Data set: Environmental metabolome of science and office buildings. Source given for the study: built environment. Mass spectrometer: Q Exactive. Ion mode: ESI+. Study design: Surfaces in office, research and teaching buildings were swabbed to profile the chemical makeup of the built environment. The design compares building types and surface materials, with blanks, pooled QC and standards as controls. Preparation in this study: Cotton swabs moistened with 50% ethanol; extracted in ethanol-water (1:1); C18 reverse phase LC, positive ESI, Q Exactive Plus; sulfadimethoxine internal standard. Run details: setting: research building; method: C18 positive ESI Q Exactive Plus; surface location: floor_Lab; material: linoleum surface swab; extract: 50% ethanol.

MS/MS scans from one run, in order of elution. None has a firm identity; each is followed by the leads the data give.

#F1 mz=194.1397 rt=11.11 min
194.1396 / 100 precursor | 177.1132 / 66 | 153.1131 / 67 C7H13N4+ | 153.0544 / 89 | 152.1177 / 36 C8H14N3+ | 151.0972 / 51 C7H11N4+ | 150.1024 / 28 C8H12N3+ | 136.0867 / 91 C7H10N3+ | 125.0596 / 47 | 124.0867 / 24 C6H10N3+ | 112.0869 / 53 C5H10N3+ | 111.0915 / 61 C6H11N2+ | 111.0440 / 27 | 110.0713 / 53 C5H8N3+ | 109.0759 / 26 C6H9N2+ | 97.0759 / 21 C5H9N2+ | 95.0602 / 23 C5H7N2+ | 89.0595 / 34 | 85.0759 / 25 C4H9N2+ | 83.0602 / 31 C4H7N2+ | 59.0605 / 27 C2H7N2+ | 56.0497 / 19 C3H6N+
Call: Ion formula probably C9H16N5+.

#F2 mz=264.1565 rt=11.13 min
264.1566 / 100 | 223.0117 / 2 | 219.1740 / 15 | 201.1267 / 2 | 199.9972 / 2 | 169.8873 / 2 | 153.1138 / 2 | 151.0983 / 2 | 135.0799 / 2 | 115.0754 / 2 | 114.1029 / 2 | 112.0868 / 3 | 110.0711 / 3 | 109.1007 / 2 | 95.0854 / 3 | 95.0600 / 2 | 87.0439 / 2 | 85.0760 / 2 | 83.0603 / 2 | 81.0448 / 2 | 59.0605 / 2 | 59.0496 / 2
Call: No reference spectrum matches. Formula: undetermined. Fragments with one fitting formula: 115.0754 C6H11O2+, 114.1029 C5H12N3+, 112.0868 C5H10N3+, 109.1007 C8H13+, 95.0854 C7H11+, 87.0439 C4H7O2+, 85.0760 C4H9N2+, 83.0603 C4H7N2+, 59.0605 C2H7N2+, 59.0496 C3H7O+.

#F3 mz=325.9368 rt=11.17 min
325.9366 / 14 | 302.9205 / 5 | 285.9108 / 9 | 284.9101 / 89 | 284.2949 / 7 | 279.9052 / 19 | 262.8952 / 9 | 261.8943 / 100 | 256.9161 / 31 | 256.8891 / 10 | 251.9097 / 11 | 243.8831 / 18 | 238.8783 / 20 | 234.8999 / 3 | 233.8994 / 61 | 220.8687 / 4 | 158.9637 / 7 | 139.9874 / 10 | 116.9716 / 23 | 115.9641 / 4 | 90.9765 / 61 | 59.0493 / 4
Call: Reads as inorganic or metal-containing ion.

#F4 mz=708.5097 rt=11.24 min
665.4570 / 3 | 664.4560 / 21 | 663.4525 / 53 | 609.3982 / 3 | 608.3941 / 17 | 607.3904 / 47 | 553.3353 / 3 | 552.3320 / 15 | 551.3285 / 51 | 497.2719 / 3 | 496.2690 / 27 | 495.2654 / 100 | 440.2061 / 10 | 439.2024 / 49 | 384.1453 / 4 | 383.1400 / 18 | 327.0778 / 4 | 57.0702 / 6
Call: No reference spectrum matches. Formula: undetermined. Mass differences fit C2H7N to 663.4525. Fragments with one fitting formula: 57.0702 C4H9+.

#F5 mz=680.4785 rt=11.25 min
664.4530 / 10 | 663.4527 / 38 C42H64O4P+ | 608.3931 / 12 | 607.3902 / 49 C38H56O4P+ | 552.3298 / 12 | 551.3282 / 49 C34H48O4P+ | 496.2686 / 17 | 495.2651 / 100 C30H40O4P+ | 440.2060 / 9 | 439.2025 / 51 C26H32O4P+ | 384.1441 / 2 | 383.1397 / 21 C22H24O4P+ | 327.0764 / 5 | 59.0493 / 4 C3H7O+ | 57.0701 / 7 C4H9+ (*C(C)(C)C)
Call: [M+NH4]+ of C42H63O4P, probably Tris(2,4-di-tert-butylphenyl)phosphate, CC(C)(C)c1ccc(OP(=O)(Oc2ccc(C(C)(C)C)cc2C(C)(C)C)Oc2ccc(C(C)(C)C)cc2C(C)(C)C)c(C(C)(C)C)c1. Likely class: Organic phosphoric acids and derivatives.
Structure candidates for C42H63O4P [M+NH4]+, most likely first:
- Tris(2,4-di-tert-butylphenyl)phosphate, CC(C)(C)c1ccc(OP(=O)(Oc2ccc(C(C)(C)C)cc2C(C)(C)C)Oc2ccc(C(C)(C)C)cc2C(C)(C)C)c(C(C)(C)C)c1, p=0.86
- not listed, p=0.14

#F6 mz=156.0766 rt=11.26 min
156.0759 / 6 precursor | 139.1223 / 6 | 139.0739 / 45 C6H9N3O+• | 138.1022 / 16 | 115.0500 / 11 C4H7N2O2+ | 114.1024 / 22 | 114.0912 / 21 | 114.0660 / 7 C4H8N3O+ | 113.1070 / 6 | 112.0869 / 12 C5H10N3+ | 111.0915 / 16 | 110.0712 / 100 C5H8N3+ histidine immonium | 109.0759 / 11 | 98.0963 / 12 | 98.0473 / 58 | 97.0759 / 19 C5H9N2+ | 97.0651 / 6 | 85.0759 / 8 C4H9N2+ | 84.0555 / 7 C3H6N3+ | 72.0807 / 9 C4H10N+ | 70.0651 / 11 C4H8N+ | 69.0447 / 44 C3H5N2+
Call: [M+H]+ of C6H9N3O2, probably histidine, NC(Cc1c[nH]cn1)C(=O)O.
Structure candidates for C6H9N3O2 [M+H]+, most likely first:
- histidine, NC(Cc1c[nH]cn1)C(=O)O, p=0.76
- not listed, p=0.24

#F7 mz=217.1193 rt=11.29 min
217.1208 / 100 precursor | 190.1084 / 11 C9H12N5+ | 177.1142 / 13 | 177.1000 / 13 C8H11N5+• | 177.0766 / 13 | 176.1054 / 13 C9H12N4+• | 176.0929 / 51 C8H10N5+ | 175.0976 / 83 C9H11N4+ | 158.0710 / 15 C9H8N3+ | 149.0818 / 16 C7H9N4+ | 148.0868 / 9 C8H10N3+ | 136.0868 / 15 C7H10N3+ | 135.0663 / 21 C6H7N4+ | 134.0712 / 33 C7H8N3+ | 133.0757 / 14 C8H9N2+ | 122.0712 / 11 C6H8N3+ | 110.0712 / 15 C5H8N3+ | 109.0759 / 11 C6H9N2+ | 97.0758 / 10 C5H9N2+ | 95.0603 / 12 C5H7N2+ | 81.0447 / 10 C4H5N2+ | 60.0558 / 21
Call: Ion formula probably C10H13N6+.

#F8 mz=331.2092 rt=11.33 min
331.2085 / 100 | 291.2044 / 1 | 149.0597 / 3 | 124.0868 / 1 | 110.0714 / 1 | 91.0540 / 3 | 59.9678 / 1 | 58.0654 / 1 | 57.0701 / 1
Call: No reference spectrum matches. Formula: undetermined. Fragments with one fitting formula: 124.0868 C6H10N3+, 110.0714 C5H8N3+, 91.0540 C7H7+, 58.0654 C3H8N+, 57.0701 C4H9+. Commonly read as 110.0714 (histidine immonium), 91.0540 (benzyl or tropylium), though other structures fit.
